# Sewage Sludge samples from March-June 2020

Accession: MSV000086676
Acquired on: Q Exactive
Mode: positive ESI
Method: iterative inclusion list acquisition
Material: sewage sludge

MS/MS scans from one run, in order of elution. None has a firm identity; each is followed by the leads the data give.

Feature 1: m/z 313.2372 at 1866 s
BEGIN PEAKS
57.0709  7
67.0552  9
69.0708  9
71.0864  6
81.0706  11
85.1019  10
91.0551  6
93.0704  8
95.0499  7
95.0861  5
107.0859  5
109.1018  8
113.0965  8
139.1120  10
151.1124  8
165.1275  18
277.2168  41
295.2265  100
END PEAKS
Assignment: Ion C18H33O4+, likely [M+H]+ of C18H32O4; structure open.

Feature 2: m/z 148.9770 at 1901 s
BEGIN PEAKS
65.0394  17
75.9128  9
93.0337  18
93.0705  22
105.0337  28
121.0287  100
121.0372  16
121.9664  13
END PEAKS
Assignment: Mass differences fit HCN to 121.9664.

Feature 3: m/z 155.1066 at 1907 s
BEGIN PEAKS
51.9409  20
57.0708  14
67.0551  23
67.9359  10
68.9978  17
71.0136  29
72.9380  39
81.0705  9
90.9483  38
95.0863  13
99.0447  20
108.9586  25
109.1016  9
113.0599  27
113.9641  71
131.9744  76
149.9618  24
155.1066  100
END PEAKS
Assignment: Best ion formula, uncertain: C9H15O2+. Much of the strong signal is not assigned to this ion.

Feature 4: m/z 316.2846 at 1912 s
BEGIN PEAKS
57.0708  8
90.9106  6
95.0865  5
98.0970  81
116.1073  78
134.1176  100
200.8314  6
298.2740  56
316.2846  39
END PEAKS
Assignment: [M+H]+ of C18H37NO3; probably N,N-bis(2-hydroxypropyl)dodecanamide, CCCCCCCCCCCC(=O)N(CC(C)O)CC(C)O or a near isomer. Class: Fatty Acyls.
Assigned peaks: 57.0708 C4H9+ | 95.0865 C7H11+ | 98.0970 C6H12N+ | 116.1073 C6H14NO+ | 134.1176 C6H16NO2+ (loss of C12H22O) | 316.2846 C18H38NO3+ (precursor)
Candidates for C18H37NO3 [M+H]+, with the chance of each: N,N-bis(2-hydroxypropyl)dodecanamide, CCCCCCCCCCCC(=O)N(CC(C)O)CC(C)O: 76% | something else: 24%

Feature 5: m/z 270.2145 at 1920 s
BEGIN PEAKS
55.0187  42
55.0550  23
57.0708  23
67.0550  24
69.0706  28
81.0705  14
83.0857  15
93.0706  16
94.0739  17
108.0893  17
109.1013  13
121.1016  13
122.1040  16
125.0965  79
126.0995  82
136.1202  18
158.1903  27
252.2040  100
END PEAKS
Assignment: Best ion formula, uncertain: C16H29O3+. What was isolated is the M+1 isotope of that ion.

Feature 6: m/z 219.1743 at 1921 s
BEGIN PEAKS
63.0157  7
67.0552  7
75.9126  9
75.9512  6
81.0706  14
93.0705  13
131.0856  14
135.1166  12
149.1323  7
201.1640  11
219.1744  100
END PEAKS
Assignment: A weak lead: FA 15:3, C15H24O2, [M+H-H2O]+.
Assigned peaks: 67.0552 C5H7+ (loss of C10H16O) | 81.0706 C6H9+ (loss of C9H14O) | 93.0705 C7H9+ (loss of C8H14O) | 131.0856 C10H11+ (loss of C5H12O) | 135.1166 C10H15+ (loss of C5H8O) | 149.1323 C11H17+ (loss of C4H6O) | 201.1640 C15H21+ (loss of H2O) | 219.1744 C15H23O+ (precursor)

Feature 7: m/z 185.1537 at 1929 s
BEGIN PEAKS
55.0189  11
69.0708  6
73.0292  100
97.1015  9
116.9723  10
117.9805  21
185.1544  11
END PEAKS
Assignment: A weak lead: FA 8:1 ester of propanol, C11H20O2, [M+H]+.
Assigned peaks: 55.0189 C3H3O+ (loss of C8H18O) | 69.0708 C5H9+ (loss of C6H12O2) | 73.0292 C3H5O2+ (loss of C8H16) | 97.1015 C7H13+ (loss of C4H8O2) | 185.1544 C11H21O2+ (precursor)

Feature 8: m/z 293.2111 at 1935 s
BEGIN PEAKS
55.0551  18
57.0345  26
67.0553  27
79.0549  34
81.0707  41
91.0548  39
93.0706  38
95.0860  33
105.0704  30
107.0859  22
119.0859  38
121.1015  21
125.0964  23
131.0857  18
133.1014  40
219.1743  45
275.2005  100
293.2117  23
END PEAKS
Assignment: Composition C18H29O3+; not identified further.
Assigned peaks: 55.0551 C4H7+ | 57.0345 C3H5O+ | 67.0553 C5H7+ | 79.0549 C6H7+ | 81.0707 C6H9+ | 91.0548 C7H7+ | 93.0706 C7H9+ | 95.0860 C7H11+ (loss of C11H18O3) | 105.0704 C8H9+ (loss of C10H20O3) | 107.0859 C8H11+ (loss of C10H18O3) | 119.0859 C9H11+ (loss of C9H18O3) | 121.1015 C9H13+ (loss of C9H16O3) | 125.0964 C8H13O+ (loss of C10H16O2) | 131.0857 C10H11+ (loss of C8H18O3) | 133.1014 C10H13+ (loss of C8H16O3) | 219.1743 C15H23O+ (loss of C3H6O2) | 293.2117 C18H29O3+ (precursor)

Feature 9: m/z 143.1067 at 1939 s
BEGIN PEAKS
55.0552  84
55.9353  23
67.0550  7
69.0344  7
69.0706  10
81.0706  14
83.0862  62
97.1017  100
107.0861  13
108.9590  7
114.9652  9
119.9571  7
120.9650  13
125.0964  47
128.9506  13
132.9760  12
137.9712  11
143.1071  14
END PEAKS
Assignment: Tentatively gamma-Octanolactone, CCCCC1CCC(=O)O1 or a related isomer (C8H14O2, [M+H]+). Class: Lactones.
Assigned peaks: 55.0552 C4H7+ (loss of C4H8O2) | 67.0550 C5H7+ (loss of C3H8O2) | 69.0344 C4H5O+ (loss of C4H10O) | 69.0706 C5H9+ (loss of C3H6O2) | 81.0706 C6H9+ (loss of C2H6O2) | 83.0862 C6H11+ (loss of C2H4O2) | 97.1017 C7H13+ (loss of CH2O2) | 107.0861 C8H11+ (loss of 2 H2O) | 125.0964 C8H13O+ (loss of H2O) | 143.1071 C8H15O2+ (precursor)
Candidates for C8H14O2 [M+H]+, with the chance of each: gamma-Octanolactone, CCCCC1CCC(=O)O1: 50% | CCCC1CCCC(=O)O1: 17% | something else: 33%

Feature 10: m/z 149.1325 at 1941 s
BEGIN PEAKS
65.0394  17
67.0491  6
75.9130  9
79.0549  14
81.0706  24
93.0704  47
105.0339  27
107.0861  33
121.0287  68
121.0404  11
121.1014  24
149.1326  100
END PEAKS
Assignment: Composition C11H17+; not identified further.
Assigned peaks: 65.0394 C5H5+ (loss of C6H12) | 79.0549 C6H7+ (loss of C5H10) | 81.0706 C6H9+ (loss of C5H8) | 93.0704 C7H9+ (loss of C4H8) | 107.0861 C8H11+ (loss of C3H6) | 121.1014 C9H13+ (loss of C2H4) | 149.1326 C11H17+ (precursor)

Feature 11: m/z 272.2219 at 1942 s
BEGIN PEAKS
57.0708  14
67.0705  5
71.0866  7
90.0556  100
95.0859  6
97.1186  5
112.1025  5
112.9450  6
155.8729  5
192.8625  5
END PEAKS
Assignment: Ion C15H30NO3+, likely [M+H]+ of C15H29NO3; structure open. Class: Carboxylic acids and derivatives.
Assigned peaks: 57.0708 C4H9+ | 71.0866 C5H11+ | 90.0556 C3H8NO2+ (loss of C12H22O) | 95.0859 C7H11+ (loss of C8H19NO3)
Candidates for C15H29NO3 [M+H]+, with the chance of each: 2-(dodecanoylamino)propanoic acid, CCCCCCCCCCCC(=O)NC(C)C(=O)O: 18% | N-Dodecanoyl-N-methylglycine, CCCCCCCCCCCC(=O)N(C)CC(=O)O: 10% | something else: 72%

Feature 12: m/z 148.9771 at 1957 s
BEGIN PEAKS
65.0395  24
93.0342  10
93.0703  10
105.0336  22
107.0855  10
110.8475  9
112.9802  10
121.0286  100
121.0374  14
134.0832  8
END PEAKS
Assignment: Unassigned.

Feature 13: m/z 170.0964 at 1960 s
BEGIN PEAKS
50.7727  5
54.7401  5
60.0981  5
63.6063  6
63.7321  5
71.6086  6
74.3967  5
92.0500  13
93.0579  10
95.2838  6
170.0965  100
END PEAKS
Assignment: Composition C12H12N+; not identified further.

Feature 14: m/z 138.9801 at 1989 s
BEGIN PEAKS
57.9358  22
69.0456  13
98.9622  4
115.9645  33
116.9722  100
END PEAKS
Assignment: Reads as inorganic or metal-containing ion.

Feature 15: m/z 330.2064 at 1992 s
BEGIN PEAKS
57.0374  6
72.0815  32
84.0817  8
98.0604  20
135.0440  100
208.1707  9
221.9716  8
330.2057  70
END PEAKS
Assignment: Low-mass fragments fit 98.0604 C5H8NO+, 72.0815 C4H10N+.

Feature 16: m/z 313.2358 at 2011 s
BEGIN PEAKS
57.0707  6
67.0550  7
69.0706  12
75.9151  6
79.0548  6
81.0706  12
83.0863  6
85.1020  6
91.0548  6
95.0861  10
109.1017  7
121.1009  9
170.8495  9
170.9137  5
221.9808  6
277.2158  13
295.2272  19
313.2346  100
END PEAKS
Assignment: Best ion formula, uncertain: C16H34NaO4+. This ion alone may not settle the call.
Assigned peaks: 57.0707 C4H9+ | 67.0550 C5H7+ | 69.0706 C5H9+ | 79.0548 C6H7+ | 81.0706 C6H9+ | 83.0863 C6H11+ | 85.1020 C6H13+ | 91.0548 C7H7+ | 95.0861 C7H11+ | 109.1017 C8H13+ | 121.1009 C9H13+ (loss of C7H21NaO4) | 313.2346 C16H34NaO4+ (precursor)

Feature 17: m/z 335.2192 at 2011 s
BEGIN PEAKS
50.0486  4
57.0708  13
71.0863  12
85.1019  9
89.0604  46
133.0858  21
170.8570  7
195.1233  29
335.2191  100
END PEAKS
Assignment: Best ion formula, uncertain: C18H32NaO4+.
Assigned peaks: 57.0708 C4H9+ | 71.0863 C5H11+ | 85.1019 C6H13+ | 335.2191 C18H32NaO4+ (precursor)

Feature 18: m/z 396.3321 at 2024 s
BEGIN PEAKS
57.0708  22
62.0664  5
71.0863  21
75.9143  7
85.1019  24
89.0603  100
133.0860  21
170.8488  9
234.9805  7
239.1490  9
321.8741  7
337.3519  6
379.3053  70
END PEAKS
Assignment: Tentatively 2-[2-[2-[2-(2-decoxyethoxy)ethoxy]ethoxy]ethoxy]ethanol, CCCCCCCCCCOCCOCCOCCOCCOCCO or a related isomer (C20H42O6, [M+NH4]+).
Assigned peaks: 57.0708 C4H9+ | 71.0863 C5H11+ | 85.1019 C6H13+ | 89.0603 C4H9O2+ | 133.0860 C6H13O3+ | 239.1490 C10H23O6+ (loss of C10H23N)
Candidates for C20H42O6 [M+NH4]+, with the chance of each: 2-[2-[2-[2-(2-decoxyethoxy)ethoxy]ethoxy]ethoxy]ethanol, CCCCCCCCCCOCCOCCOCCOCCOCCO: 31% | CCCCC(C)CCCCOCCOCCOCCOCCOCCO: 6% | CCCCCCC(C)CCOCCOCCOCCOCCOCCO: 5% | CC(C)CCCCCCCOCCOCCOCCOCCOCCO: 4% | CCCCCC(C)CCCOCCOCCOCCOCCOCCO: 4% | something else: 50%

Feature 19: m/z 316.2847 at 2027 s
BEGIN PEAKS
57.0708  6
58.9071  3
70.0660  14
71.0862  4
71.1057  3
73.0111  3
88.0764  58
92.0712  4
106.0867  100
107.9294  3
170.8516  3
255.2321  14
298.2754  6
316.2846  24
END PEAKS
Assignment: [M+H]+ of C18H37NO3; probably N,N-bis(2-hydroxyethyl)tetradecanamide, CCCCCCCCCCCCCC(=O)N(CCO)CCO or a near isomer. Class: Fatty Acyls.
Assigned peaks: 57.0708 C4H9+ | 70.0660 C4H8N+ | 71.0862 C5H11+ | 88.0764 C4H10NO+ | 92.0712 C3H10NO2+ | 106.0867 C4H12NO2+ | 255.2321 C16H31O2+ (loss of C2H7NO) | 298.2754 C18H36NO2+ (loss of H2O) | 316.2846 C18H38NO3+ (precursor)
Candidates for C18H37NO3 [M+H]+, with the chance of each: N,N-bis(2-hydroxyethyl)tetradecanamide, CCCCCCCCCCCCCC(=O)N(CCO)CCO: 72% | something else: 28%

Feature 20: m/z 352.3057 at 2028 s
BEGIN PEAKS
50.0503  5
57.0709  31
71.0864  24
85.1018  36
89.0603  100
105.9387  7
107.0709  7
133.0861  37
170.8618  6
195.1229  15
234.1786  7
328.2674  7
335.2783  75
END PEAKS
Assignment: Tentatively 2-[2-[2-(2-decoxyethoxy)ethoxy]ethoxy]ethanol, CCCCCCCCCCOCCOCCOCCOCCO or a related isomer (C18H38O5, [M+NH4]+). Class: Organooxygen compounds.
Assigned peaks: 57.0709 C4H9+ | 71.0864 C5H11+ | 85.1018 C6H13+ | 107.0709 C4H11O3+ | 195.1229 C8H19O5+ (loss of C10H23N)
Candidates for C18H38O5 [M+NH4]+, with the chance of each: 2-[2-[2-(2-decoxyethoxy)ethoxy]ethoxy]ethanol, CCCCCCCCCCOCCOCCOCCOCCO: 60% | 2-[2-[2-[2-(8-methylnonoxy)ethoxy]ethoxy]ethoxy]ethanol, CC(C)CCCCCCCOCCOCCOCCOCCO: 7% | something else: 33%

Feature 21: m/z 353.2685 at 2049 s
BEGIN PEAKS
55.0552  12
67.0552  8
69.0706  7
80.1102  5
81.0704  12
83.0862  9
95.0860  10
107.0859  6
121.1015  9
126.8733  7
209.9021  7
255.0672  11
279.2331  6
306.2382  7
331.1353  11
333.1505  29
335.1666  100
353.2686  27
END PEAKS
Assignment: Best ion formula, uncertain: C21H37O4+. The call may need more than this one scan. Much of the strong signal is not assigned to this ion.

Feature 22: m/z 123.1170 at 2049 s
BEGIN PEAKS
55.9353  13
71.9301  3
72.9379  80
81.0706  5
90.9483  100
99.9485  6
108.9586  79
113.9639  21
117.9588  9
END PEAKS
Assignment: Best ion formula, uncertain: C9H15+. The call may need more than this one scan. Much of the strong signal is not assigned to this ion.

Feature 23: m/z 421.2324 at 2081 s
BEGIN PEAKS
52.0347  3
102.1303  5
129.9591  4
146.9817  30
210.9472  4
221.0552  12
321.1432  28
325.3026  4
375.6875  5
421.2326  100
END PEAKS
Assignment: Tentatively Tri(butoxyethyl)phosphate, CCCCOCCOP(=O)(OCCOCCCC)OCCOCCCC (C18H39O7P, [M+Na]+).

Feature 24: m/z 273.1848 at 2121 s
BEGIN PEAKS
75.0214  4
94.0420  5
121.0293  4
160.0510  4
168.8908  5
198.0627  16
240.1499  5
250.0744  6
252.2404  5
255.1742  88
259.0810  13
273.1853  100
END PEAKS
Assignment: Tentatively Galaxolidone, CC1COC(=O)c2cc3c(cc21)C(C)(C)C(C)C3(C)C (C18H24O2, [M+H]+).

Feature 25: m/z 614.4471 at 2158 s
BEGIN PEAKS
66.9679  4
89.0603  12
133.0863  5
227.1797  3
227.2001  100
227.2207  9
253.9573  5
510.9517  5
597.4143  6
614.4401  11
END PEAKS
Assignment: Low-mass fragments fit 133.0863 C6H13O3+, 89.0603 C4H9O2+.
